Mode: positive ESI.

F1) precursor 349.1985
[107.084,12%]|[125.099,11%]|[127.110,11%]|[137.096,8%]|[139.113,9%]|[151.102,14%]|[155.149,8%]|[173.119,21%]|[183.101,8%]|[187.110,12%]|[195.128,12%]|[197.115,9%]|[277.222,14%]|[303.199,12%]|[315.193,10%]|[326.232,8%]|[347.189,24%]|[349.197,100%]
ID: Ion formula probably C18H30NaO5+. Another ion of the same compound would help confirm this. It comes off at 4.5 min.

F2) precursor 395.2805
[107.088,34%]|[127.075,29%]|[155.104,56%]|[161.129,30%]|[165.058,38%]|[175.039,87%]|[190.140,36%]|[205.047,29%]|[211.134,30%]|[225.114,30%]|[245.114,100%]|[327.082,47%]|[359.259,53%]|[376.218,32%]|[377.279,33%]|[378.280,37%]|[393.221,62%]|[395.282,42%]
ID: Ion formula probably C23H39O5+. This scan alone may not settle the call. Some main peaks are unassigned, so the spectrum may be mixed. It comes off at 4.5 min.

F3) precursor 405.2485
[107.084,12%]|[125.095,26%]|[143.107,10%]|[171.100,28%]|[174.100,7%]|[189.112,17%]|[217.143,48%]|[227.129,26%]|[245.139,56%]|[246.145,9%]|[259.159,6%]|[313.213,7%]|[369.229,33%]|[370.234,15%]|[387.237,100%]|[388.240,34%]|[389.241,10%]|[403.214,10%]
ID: Ion formula probably C20H37O8+. It comes off at 4.5 min.
Annotated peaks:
- m/z 387.237 C20H35O7+ (H2O lost)
- m/z 369.229 C20H33O6+ (2 H2O lost)
- m/z 245.139 C12H21O5+ (C8H16O3 lost)
- m/z 227.129 C12H19O4+ (C8H18O4 lost)
- m/z 217.143 C11H21O4+ (C9H16O4 lost)
- m/z 189.112 C9H17O4+
- m/z 171.100 C9H15O3+
- m/z 143.107 C8H15O2+

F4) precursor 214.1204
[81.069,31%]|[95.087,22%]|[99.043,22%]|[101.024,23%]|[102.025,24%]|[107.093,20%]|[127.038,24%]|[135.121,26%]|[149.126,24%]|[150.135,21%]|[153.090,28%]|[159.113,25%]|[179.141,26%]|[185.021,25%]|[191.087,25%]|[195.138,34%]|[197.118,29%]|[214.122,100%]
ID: Ion formula C12H17NNaO+; adduct and structure open. Another ion of the same compound would help confirm this. Some main peaks are unassigned, so the spectrum may be mixed. It comes off at 4.5 min.

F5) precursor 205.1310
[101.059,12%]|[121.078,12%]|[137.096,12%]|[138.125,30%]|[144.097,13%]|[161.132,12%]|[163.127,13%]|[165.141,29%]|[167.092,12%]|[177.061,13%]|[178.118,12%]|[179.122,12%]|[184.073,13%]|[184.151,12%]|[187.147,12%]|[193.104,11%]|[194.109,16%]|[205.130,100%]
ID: No annotation. It comes off at 4.5 min.

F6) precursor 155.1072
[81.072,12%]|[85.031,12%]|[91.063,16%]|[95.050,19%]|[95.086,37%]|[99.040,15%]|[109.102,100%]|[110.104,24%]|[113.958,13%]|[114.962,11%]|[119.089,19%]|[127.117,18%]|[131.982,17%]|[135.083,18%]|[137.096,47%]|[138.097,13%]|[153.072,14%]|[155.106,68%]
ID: C9H15O2+; most likely C9H14O2 as [M+H]+. No structure assigned. It comes off at 4.5 min.

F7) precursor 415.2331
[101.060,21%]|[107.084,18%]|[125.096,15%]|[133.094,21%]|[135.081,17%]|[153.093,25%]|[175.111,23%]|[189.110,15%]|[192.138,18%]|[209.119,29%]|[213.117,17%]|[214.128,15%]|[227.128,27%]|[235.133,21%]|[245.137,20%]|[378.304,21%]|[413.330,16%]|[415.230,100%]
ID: Ion formula probably C21H35O8+. Another ion of the same compound would help confirm this. It comes off at 4.5 min.

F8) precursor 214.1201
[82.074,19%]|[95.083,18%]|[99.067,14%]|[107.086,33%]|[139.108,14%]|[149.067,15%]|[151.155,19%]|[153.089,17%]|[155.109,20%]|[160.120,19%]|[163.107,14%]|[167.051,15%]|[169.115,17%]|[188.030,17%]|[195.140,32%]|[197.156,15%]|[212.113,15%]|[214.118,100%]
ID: Fragments with one fitting formula: 107.086 C8H11+. It comes off at 4.5 min.

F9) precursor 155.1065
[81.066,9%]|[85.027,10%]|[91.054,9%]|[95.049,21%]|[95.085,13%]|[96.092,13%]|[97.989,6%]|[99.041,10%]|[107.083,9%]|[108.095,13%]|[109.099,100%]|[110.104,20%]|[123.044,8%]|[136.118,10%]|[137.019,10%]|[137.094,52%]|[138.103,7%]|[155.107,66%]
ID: Ion formula C9H15O2+; adduct and structure open. This scan alone may not settle the call. It comes off at 4.5 min.

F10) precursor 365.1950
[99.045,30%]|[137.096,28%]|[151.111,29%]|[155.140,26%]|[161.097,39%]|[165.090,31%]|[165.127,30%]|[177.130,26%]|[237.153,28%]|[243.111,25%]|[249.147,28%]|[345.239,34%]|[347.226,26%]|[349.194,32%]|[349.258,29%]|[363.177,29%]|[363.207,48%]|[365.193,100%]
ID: Ion formula probably C18H30NaO6+. Another ion of the same compound would help confirm this. It comes off at 4.5 min.

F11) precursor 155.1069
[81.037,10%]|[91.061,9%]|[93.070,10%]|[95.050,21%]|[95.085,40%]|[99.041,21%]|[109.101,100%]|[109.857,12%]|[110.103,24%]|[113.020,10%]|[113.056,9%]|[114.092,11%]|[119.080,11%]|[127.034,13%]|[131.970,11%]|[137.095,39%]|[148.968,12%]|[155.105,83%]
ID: Precursor loses H2O to 137.095, CH2O2 to 109.101, C2H4O2 to 95.085. Fragments with one fitting formula: 114.092 C6H12NO+, 109.101 C8H13+, 95.085 C7H11+, 95.050 C6H7O+, 93.070 C7H9+. It comes off at 4.5 min.

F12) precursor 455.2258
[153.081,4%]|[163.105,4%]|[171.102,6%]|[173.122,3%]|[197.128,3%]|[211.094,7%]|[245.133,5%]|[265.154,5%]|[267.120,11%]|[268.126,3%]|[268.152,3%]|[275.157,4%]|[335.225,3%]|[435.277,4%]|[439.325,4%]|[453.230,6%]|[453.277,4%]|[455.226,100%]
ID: Ion formula probably C21H36NaO9+. It comes off at 4.5 min.

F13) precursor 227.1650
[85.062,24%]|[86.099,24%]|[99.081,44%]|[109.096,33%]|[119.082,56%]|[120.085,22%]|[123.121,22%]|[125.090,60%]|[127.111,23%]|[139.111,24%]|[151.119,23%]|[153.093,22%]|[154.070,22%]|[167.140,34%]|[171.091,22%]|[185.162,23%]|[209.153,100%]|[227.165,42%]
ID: Ion formula C13H23O3+; adduct and structure open. Some main peaks are unassigned, so the spectrum may be mixed. It comes off at 4.5 min.

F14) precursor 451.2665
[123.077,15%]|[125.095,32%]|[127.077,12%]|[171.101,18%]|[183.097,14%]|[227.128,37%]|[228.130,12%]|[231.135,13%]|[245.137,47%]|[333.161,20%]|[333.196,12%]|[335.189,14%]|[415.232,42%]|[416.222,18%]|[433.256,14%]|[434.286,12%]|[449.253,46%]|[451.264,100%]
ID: Precursor loses H2O to 433.256. It comes off at 4.6 min.

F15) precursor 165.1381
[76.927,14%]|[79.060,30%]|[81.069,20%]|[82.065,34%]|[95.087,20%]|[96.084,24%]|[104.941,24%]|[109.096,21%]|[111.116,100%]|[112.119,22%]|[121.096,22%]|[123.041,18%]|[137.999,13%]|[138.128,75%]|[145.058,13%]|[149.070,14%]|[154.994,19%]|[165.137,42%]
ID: Ion formula probably C10H17N2+. This scan alone may not settle the call. It comes off at 4.6 min.

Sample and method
Listed for the study as a whole: Homo sapiens, environmental samples
Instrument: maXis
Preparation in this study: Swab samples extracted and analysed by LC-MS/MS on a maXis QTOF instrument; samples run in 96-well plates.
Study design: Untargeted MS/MS of swabs from human skin (hand) and from surfaces in their homes (walls and floors of living room, bedroom, kitchen, bathroom) in Amazon cities. The design allows comparing body skin with house surfaces and surfaces between rooms and cities.
Material: house floor surface
Title: Amazon skin and environmental samples
